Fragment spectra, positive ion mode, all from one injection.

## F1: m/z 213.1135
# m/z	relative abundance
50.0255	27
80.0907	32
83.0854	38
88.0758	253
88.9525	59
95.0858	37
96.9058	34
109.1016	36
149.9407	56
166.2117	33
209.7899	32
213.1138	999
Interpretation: Best ion formula, uncertain: C12H13N4+. Another ion of the same compound would help confirm this. Observed at 7.2 min.

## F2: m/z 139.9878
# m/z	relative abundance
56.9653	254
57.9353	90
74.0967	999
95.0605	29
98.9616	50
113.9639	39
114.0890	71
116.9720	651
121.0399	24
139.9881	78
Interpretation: Reads as inorganic or metal-containing ion. This scan alone may not settle the call. Observed at 7.2 min.

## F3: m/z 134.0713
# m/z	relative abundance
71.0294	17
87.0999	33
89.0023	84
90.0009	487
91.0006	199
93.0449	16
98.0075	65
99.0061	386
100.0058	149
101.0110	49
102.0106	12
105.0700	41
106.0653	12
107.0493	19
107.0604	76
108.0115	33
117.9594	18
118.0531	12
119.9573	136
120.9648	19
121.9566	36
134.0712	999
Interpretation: Ion formula C7H8N3+; adduct and structure open. This scan alone may not settle the call. Observed at 7.4 min.

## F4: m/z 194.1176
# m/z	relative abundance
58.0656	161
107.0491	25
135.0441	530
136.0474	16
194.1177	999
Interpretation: [M]+ of C11H16NO2; best candidate, uncertain: (4-carboxyphenyl)methyl-trimethylazanium, C[N+](C)(C)Cc1ccc(C(=O)O)cc1. Observed at 7.1 min.
Peak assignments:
- 194.1177: C11H16NO2+ precursor
- 135.0441: C8H7O2+ (C3H9N lost)
- 107.0491: C7H7O+ (C4H9NO lost)
- 58.0656: C3H8N+
Possible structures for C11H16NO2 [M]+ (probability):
- (4-carboxyphenyl)methyl-trimethylazanium, C[N+](C)(C)Cc1ccc(C(=O)O)cc1, p=0.58
- (3-carboxyphenyl)methyl-trimethylazanium, C[N+](C)(C)Cc1cccc(C(=O)O)c1, p=0.06
- none of these, p=0.36

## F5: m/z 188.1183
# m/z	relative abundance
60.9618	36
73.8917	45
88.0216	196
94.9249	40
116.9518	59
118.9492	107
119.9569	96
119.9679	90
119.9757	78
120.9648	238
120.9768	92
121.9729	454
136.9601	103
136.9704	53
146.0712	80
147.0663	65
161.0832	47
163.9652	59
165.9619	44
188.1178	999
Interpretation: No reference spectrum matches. Formula: undetermined. Precursor loses C3H6 to 146.0712. By mass alone: 146.0712 C8H8N3+. Observed at 7.2 min.

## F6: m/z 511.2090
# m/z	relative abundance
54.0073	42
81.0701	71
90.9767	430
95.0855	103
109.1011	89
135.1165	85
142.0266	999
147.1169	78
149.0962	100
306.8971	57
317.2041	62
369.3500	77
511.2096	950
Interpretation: Best ion formula, uncertain: C30H32NaO6+. This scan alone may not settle the call. Observed at 7.4 min.
Peak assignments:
- 511.2096: C30H32NaO6+ precursor
- 149.0962: C10H13O+
- 147.1169: C11H15+
- 142.0266: C6H6O4+•
- 135.1165: C10H15+
- 109.1011: C8H13+
- 95.0855: C7H11+
- 81.0701: C6H9+

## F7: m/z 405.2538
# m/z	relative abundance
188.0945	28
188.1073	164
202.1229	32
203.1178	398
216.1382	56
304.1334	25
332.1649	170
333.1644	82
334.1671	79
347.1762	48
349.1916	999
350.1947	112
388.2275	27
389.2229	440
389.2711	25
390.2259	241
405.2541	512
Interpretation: Best ion formula, uncertain: C26H33N2O2+. Observed at 7.1 min.
Peak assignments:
- 405.2541: C26H33N2O2+ precursor
- 389.2229: C25H29N2O2+ (CH4 lost)
- 349.1916: C22H25N2O2+ (C4H8 lost)
- 347.1762: C22H23N2O2+ (C4H10 lost)
- 332.1649: C22H22NO2+ (C4H11N lost)
- 216.1382: C14H18NO+
- 203.1178: C12H15N2O+
- 188.1073: C12H14NO+

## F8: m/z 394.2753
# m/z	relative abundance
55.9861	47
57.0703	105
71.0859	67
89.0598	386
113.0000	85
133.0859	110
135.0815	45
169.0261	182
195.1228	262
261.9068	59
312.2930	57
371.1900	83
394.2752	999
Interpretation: Ion C21H41NNaO2S+, likely [M+Na]+ of C21H41NO2S; structure open. Another ion of the same compound would help confirm this. Observed at 7.3 min.
Peak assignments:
- 394.2752: C21H41NNaO2S+ precursor
- 135.0815: C9H11O+
- 71.0859: C5H11+
- 57.0703: C4H9+

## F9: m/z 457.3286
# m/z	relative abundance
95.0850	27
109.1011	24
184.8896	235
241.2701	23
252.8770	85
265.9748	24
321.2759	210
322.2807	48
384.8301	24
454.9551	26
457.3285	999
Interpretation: Best ion formula, uncertain: C27H46NaO4+. Another ion of the same compound would help confirm this. Observed at 7.2 min.

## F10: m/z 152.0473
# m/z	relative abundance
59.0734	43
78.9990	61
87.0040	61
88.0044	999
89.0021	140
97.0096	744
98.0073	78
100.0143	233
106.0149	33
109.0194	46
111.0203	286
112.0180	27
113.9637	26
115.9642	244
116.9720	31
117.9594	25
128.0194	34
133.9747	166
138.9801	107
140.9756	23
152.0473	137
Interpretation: Best ion formula, uncertain: C6H11KNO+. Another ion of the same compound would help confirm this. Some main peaks are unassigned, so the spectrum may be mixed. Observed at 7.5 min.

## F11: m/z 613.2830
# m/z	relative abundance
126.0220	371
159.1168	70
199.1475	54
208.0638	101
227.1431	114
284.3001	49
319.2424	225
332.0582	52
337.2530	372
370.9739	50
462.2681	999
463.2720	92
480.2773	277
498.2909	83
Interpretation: Tentatively 3-Sulfocholyltaurine, CC(CCC(=O)NCCS(=O)(=O)O)C1CCC2C3C(O)CC4CC(OS(=O)(=O)O)CCC4(C)C3CC(O)C12C or a related isomer (C26H45NO10S2, [M+NH4]+). Likely class: Steroids and steroid derivatives. Observed at 7.4 min.
Peak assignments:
- 498.2909: C23H48NO6S2+
- 462.2681: C22H40NO9+
- 332.0582: C16H14NO5S+
- 227.1431: C16H19O+
- 208.0638: C7H14NO4S+
- 199.1475: C15H19+
- 159.1168: C12H15+
- 126.0220: C2H8NO3S+
Possible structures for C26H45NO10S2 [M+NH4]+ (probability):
- 3-Sulfocholyltaurine, CC(CCC(=O)NCCS(=O)(=O)O)C1CCC2C3C(O)CC4CC(OS(=O)(=O)O)CCC4(C)C3CC(O)C12C, p=0.28
- CC(CCC(=O)NCCS(=O)(=O)O)C1CCC2C3C(OS(=O)(=O)O)CC4CC(O)CCC4(C)C3CC(O)C12C, p=0.14
- CC(CCC(=O)NCCS(=O)(=O)O)C1CCC2C3C(O)CC4CC(O)CCC4(C)C3CC(OS(=O)(=O)O)C12C (in silico), p=0.03
- none of these, p=0.55

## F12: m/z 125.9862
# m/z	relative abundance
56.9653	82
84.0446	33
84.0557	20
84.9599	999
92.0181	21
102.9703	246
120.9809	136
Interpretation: Probably not a sample metabolite as such: calcium adduct ion, CaC3H4NO2+. Observed at 7.2 min.

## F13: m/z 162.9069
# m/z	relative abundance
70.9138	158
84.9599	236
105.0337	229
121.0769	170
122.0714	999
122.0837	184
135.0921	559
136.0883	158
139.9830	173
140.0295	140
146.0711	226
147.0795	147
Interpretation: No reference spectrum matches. Formula: undetermined. Observed at 7.2 min.

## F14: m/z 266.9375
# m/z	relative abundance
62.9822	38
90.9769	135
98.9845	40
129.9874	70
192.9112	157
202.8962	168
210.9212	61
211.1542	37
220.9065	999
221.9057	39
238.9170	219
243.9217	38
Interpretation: Reads as inorganic or metal-containing ion. Observed at 7.4 min.

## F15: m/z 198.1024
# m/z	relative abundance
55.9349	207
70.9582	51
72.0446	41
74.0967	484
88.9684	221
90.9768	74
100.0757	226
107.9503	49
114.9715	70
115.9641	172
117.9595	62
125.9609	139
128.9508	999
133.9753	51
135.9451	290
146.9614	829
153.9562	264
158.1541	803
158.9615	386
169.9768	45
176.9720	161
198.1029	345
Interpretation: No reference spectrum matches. Formula: undetermined. By mass alone: 74.0967 C4H12N+. Observed at 7.2 min.

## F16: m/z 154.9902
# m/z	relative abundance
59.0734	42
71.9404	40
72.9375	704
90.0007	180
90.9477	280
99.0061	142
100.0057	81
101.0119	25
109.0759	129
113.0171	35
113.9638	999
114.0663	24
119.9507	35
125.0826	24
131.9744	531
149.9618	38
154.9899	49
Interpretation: Reads as inorganic or metal-containing ion. Observed at 7.2 min.

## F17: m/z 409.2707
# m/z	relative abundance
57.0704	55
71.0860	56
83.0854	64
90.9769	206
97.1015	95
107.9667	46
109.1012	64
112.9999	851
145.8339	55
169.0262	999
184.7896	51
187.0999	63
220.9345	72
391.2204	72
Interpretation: Ion C20H42O6P+, likely [M+H]+ of C20H41O6P; structure open. This scan alone may not settle the call. Observed at 7.4 min.
Peak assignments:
- 169.0262: C4H10O5P+
- 112.9999: CH6O4P+
- 109.1012: C8H13+
- 97.1015: C7H13+
- 83.0854: C6H11+
- 71.0860: C5H11+
- 57.0704: C4H9+
Possible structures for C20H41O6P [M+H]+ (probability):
- CCCCCCCCCCCCCCCC1OCC(COP(=O)(O)OC)O1 (in silico), p=0.15
- none of these, p=0.85

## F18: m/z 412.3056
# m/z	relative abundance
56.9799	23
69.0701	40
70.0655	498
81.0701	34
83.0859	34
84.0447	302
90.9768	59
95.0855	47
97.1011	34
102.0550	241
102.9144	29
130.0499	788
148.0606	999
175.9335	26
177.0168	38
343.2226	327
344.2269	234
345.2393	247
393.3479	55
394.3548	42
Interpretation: A weak lead: FA 18:1 amide of glutamic acid, C23H41NO5, [M+H]+. Observed at 7.2 min.
Peak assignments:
- 148.0606: C5H10NO4+
- 130.0499: C5H8NO3+
- 102.0550: C4H8NO2+
- 95.0855: C7H11+
- 84.0447: C4H6NO+
- 70.0655: C4H8N+
- 69.0701: C5H9+

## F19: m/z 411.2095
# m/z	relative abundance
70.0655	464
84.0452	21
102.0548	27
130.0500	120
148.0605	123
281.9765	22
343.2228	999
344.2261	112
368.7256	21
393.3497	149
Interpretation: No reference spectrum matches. Formula candidates: C18H32N2NaO7+ (70% of fragment height). By mass alone: 130.0500 C5H8NO3+, 70.0655 C4H8N+. Observed at 7.2 min.

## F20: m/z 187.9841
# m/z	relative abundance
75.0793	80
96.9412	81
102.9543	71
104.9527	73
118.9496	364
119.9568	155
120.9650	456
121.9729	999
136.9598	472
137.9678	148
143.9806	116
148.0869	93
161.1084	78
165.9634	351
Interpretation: Reads as inorganic or metal-containing ion. Observed at 7.3 min.

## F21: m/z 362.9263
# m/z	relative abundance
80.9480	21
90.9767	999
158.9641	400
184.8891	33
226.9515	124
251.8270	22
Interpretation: Reads as inorganic or metal-containing ion. Observed at 7.3 min.

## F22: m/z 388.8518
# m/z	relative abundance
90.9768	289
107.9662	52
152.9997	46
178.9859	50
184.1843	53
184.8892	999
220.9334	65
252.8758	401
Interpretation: Reads as inorganic or metal-containing ion. Observed at 7.3 min.
